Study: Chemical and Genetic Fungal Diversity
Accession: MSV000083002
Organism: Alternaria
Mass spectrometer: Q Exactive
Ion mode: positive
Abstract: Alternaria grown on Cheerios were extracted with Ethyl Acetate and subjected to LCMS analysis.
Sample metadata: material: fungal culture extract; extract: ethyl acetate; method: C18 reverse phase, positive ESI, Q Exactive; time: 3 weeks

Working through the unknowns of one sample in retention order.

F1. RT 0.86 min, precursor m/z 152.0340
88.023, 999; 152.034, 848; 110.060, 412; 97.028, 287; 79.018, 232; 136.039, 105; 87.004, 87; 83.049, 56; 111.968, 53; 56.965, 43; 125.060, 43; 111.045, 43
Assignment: Low-mass fragments fit 97.028 C5H5O2+, 79.018 C5H3O+. No formula scored well. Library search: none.

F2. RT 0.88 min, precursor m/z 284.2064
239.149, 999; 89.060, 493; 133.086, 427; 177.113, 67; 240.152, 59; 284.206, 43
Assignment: Tentatively 3,6,9,12,15-Pentaoxaheptadecan-1-ol, CCOCCOCCOCCOCCOCCO (C12H26O6, [M+NH4]+). Class: Organooxygen compounds.
Chance of each structure for C12H26O6 [M+NH4]+: 3,6,9,12,15-Pentaoxaheptadecan-1-ol, CCOCCOCCOCCOCCOCCO: 0.54; none of these: 0.46
Annotated peaks: 89.060 = C4H9O2+ (C8H21NO4 lost); 133.086 = C6H13O3+ (C6H17NO3 lost); 239.149 = C10H23O6+ (C2H7N lost); 284.206 = C12H30NO6+ precursor

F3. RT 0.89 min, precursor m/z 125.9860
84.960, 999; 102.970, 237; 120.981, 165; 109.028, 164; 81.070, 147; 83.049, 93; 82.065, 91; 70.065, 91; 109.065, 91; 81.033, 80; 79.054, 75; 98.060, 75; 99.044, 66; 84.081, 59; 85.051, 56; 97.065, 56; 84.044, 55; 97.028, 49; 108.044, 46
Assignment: Probably not a sample metabolite as such: calcium adduct ion, CaC3H4NO2+.

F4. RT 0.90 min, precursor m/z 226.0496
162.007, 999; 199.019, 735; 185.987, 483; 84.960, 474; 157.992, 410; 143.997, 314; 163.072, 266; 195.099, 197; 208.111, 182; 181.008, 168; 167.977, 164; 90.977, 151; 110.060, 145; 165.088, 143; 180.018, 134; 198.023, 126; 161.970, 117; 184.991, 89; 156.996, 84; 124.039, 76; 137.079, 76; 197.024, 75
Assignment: No formula scored well. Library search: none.

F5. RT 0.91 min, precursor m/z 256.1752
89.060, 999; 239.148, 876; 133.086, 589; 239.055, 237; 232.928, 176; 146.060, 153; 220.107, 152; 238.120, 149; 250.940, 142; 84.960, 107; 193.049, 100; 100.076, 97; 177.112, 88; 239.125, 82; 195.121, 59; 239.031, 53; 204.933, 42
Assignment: [M+NH4]+ of C10H22O6, probably pentaethylene glycol, OCCOCCOCCOCCOCCO. Class: Organooxygen compounds.
Chance of each structure for C10H22O6 [M+NH4]+: pentaethylene glycol, OCCOCCOCCOCCOCCO: 0.79; none of these: 0.21
Annotated peaks: 89.060 = C4H9O2+ (piece *CCOCCO); 133.086 = C6H13O3+ (piece *CCOCCOCCO); 177.112 = C8H17O4+ (piece *CCOCCOCCOCCO); 239.148 = C10H23O6+ (NH3 lost)

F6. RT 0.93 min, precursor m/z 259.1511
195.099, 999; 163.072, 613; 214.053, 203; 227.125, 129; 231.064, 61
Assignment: Ion C9H19N6O3+, likely [M+H]+ of C9H18N6O3; structure open. A better scan would help confirm this.
Chance of each structure for C9H18N6O3 [M+H]+: COCNc1nc(NCOC)nc(NCOC)n1: 0.37; COCNc1nc(N)nc(N(COC)COC)n1: 0.20; none of these: 0.43
Annotated peaks: 163.072 = C6H7N6+ (C3H12O3 lost); 195.099 = C7H11N6O+ (C2H8O2 lost); 227.125 = C8H15N6O2+ (CH4O lost)

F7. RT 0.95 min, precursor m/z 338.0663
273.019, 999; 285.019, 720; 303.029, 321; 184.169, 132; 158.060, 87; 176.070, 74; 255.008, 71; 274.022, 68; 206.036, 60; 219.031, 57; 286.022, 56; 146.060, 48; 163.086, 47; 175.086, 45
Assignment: Ion C12H18Cl2N3O4+, likely [M+NH4]+ of C12H14Cl2N2O4; structure open. Class: Benzene and substituted derivatives.
Chance of each structure for C12H14Cl2N2O4 [M+NH4]+: NC(=O)c1ccc(C(O)C(CO)NC(=O)C(Cl)Cl)cc1: 0.18; O=CNc1ccc(C(O)C(CO)NC(=O)C(Cl)Cl)cc1 (in silico): 0.12; none of these: 0.70
Annotated peaks: 146.060 = C9H8NO+ (C3H10Cl2N2O3 lost); 158.060 = C10H8NO+ (C2H10Cl2N2O3 lost); 163.086 = C9H11N2O+ (C3H7Cl2NO3 lost); 175.086 = C10H11N2O+ (C2H7Cl2NO3 lost); 176.070 = C10H10NO2+ (C2H8Cl2N2O2 lost); 206.036 = C11H9ClNO+ (CH9ClN2O3 lost); 219.031 = C11H8ClN2O+ (CH10ClNO3 lost); 255.008 = C11H9Cl2N2O+ (CH9NO3 lost); 273.019 = C11H11Cl2N2O2+ (CH7NO2 lost); 285.019 = C12H11Cl2N2O2+ (2 H2O + NH3 lost); 303.029 = C12H13Cl2N2O3+ (H2O + NH3 lost)

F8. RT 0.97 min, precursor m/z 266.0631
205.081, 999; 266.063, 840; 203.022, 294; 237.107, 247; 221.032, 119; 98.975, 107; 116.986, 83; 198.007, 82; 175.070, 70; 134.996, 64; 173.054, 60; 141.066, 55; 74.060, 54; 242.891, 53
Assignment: Low-mass fragments fit 74.060 C3H8NO+. No formula scored well. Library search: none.

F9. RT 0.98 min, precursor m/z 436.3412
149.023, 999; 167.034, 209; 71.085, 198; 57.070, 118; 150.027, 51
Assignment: Ion C26H46NO4+, likely [M+NH4]+ of C26H42O4; structure open. Class: Benzene and substituted derivatives.
Chance of each structure for C26H42O4 [M+NH4]+: Dinonyl phthalate, CCCCCCCCCOC(=O)c1ccccc1C(=O)OCCCCCCCCC: 0.11; Octyl decyl phthalate, CCCCCCCCCCOC(=O)c1ccccc1C(=O)OCCCCCCCC: 0.05; 1-O-heptyl 2-O-undecyl benzene-1,2-dicarboxylate, CCCCCCCCCCCOC(=O)c1ccccc1C(=O)OCCCCCCC: 0.04; bis(2-ethylheptyl) benzene-1,2-dicarboxylate, CCCCCC(CC)COC(=O)c1ccccc1C(=O)OCC(CC)CCCCC: 0.03; none of these: 0.77
Annotated peaks: 57.070 = C4H9+; 71.085 = C5H11+; 149.023 = C8H5O3+; 167.034 = C8H7O4+

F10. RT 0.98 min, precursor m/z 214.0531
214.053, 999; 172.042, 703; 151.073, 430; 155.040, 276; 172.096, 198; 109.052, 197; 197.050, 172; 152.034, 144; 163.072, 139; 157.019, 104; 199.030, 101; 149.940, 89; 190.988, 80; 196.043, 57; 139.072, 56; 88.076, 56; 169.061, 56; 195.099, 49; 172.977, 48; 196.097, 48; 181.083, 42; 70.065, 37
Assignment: Ion C9H12NO3S+, likely [M+H]+ of C9H11NO3S; structure open.
Annotated peaks: 70.065 = C4H8N+ (C5H4O3S lost); 109.052 = C6H7NO+•; 152.034 = C7H6NO3+ (C2H6S lost); 155.040 = C7H9NOS+•; 157.019 = C6H7NO2S+•; 172.042 = C7H10NO2S+ (C2H2O lost); 196.043 = C9H10NO2S+ (H2O lost); 197.050 = C9H11NO2S+•; 199.030 = C8H9NO3S+•; 214.053 = C9H12NO3S+ precursor

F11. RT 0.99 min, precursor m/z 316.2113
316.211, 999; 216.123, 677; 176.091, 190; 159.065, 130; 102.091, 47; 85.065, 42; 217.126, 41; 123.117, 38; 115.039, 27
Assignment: Tentatively COC(=O)CCC(=O)OCCN1C(C)(C)CC(O)CC1(C)C (C16H29NO5, [M+H]+).
Chance of each structure for C16H29NO5 [M+H]+: COC(=O)CCC(=O)OCCN1C(C)(C)CC(O)CC1(C)C: 0.66; C=C(CC(=O)OC)OOCCN1C(C)(C)CC(O)CC1(C)C: 0.06; COC(=O)CCC(=O)OCCN1C(C)(C)CCC(O)C1(C)C: 0.03; none of these: 0.25
Annotated peaks: 85.065 = C5H9O+; 102.091 = C5H12NO+; 115.039 = C5H7O3+; 123.117 = C9H15+ (C7H15NO5 lost); 159.065 = C7H11O4+ (C9H19NO lost); 176.091 = C7H14NO4+ (C9H16O lost); 216.123 = C10H18NO4+ (C6H12O lost); 316.211 = C16H30NO5+ precursor

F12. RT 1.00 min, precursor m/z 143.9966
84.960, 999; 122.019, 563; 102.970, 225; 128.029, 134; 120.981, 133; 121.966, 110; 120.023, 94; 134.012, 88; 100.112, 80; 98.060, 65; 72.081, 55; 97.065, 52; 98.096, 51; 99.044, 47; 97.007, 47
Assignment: No formula scored well. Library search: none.

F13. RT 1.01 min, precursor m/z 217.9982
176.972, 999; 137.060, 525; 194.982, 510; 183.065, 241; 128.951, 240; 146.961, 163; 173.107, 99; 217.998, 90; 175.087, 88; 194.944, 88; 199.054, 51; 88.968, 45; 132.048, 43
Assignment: Best ion formula, uncertain: C6H7ClFNNaO3+. A better scan would help confirm this.
Annotated peaks: 128.951 = C3ClFNaO+ (C3H7NO2 lost); 176.972 = C4H4ClFNaO3+ (C2H3N lost); 217.998 = C6H7ClFNNaO3+ precursor

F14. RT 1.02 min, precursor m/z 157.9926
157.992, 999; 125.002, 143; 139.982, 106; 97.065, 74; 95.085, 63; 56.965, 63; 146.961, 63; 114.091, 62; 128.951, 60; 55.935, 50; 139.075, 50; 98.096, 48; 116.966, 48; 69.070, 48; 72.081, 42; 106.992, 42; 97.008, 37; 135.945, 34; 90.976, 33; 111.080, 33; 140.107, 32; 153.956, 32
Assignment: Precursor loses H2O to 139.982. No formula scored well. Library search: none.

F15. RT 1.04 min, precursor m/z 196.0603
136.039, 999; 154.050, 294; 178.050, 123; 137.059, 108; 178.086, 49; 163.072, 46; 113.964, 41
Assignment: [M+H]+ of C9H9NO4; a weak lead is N-Acetyl Mesalazine, CC(=O)Nc1ccc(O)c(C(=O)O)c1 or something close to it. Class: Benzene and substituted derivatives.
Chance of each structure for C9H9NO4 [M+H]+: 4-acetamidosalicylic acid, CC(=O)Nc1ccc(C(=O)O)c(O)c1: 0.09; N-Acetyl Mesalazine, CC(=O)Nc1ccc(O)c(C(=O)O)c1: 0.07; 3-Acetamido-4-hydroxybenzoic acid, CC(=O)Nc1cc(C(=O)O)ccc1O: 0.03; none of these: 0.81
Annotated peaks: 136.039 = C7H6NO2+ (C2H4O2 lost); 137.059 = C8H9O2+ (CHNO2 lost); 154.050 = C7H8NO3+ (C2H2O lost); 178.050 = C9H8NO3+ (H2O lost)

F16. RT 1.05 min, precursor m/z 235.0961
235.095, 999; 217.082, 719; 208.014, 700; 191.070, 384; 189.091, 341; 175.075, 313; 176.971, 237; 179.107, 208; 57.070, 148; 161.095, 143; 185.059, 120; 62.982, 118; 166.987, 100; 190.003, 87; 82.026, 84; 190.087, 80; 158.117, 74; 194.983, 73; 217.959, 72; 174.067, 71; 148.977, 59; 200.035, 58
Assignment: Ion C13H15O4+, likely [M+H]+ of C13H14O4; structure open.

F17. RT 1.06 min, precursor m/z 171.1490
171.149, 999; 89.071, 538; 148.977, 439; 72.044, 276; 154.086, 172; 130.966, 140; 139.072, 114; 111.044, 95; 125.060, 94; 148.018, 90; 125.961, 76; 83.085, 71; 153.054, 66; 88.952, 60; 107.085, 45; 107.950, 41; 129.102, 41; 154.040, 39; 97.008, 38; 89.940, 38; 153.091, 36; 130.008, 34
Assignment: [M+H]+ of C9H18N2O; a weak lead is 3-Cyclohexyl-1,1-dimethylurea, CN(C)C(=O)NC1CCCCC1 or something close to it.

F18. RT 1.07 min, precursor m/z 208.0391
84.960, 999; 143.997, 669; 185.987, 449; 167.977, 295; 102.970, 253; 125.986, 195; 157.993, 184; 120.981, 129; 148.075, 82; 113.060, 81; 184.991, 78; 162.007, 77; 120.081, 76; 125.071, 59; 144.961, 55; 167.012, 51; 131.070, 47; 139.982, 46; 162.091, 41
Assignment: No formula scored well. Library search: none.

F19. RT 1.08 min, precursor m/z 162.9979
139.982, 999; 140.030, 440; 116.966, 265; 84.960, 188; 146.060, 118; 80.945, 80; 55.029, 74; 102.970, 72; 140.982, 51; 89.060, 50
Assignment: Reads as inorganic or metal-containing ion.

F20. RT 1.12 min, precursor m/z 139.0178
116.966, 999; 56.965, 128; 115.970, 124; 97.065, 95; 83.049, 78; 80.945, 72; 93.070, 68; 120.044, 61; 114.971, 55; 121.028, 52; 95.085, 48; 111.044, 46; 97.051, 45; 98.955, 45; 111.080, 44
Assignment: No formula scored well. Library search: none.

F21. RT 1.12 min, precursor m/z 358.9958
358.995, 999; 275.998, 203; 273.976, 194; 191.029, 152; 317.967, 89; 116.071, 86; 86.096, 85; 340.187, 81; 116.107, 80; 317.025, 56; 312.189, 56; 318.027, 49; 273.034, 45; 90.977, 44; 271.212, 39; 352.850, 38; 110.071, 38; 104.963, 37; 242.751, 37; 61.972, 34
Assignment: Best ion formula, uncertain: C12H14Cl2KN2O4+. Another ion of the same compound would help confirm this.

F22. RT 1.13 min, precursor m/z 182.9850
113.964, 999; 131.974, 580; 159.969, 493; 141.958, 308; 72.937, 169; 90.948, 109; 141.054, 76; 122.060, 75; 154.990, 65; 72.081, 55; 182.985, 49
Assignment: Reads as inorganic or metal-containing ion.
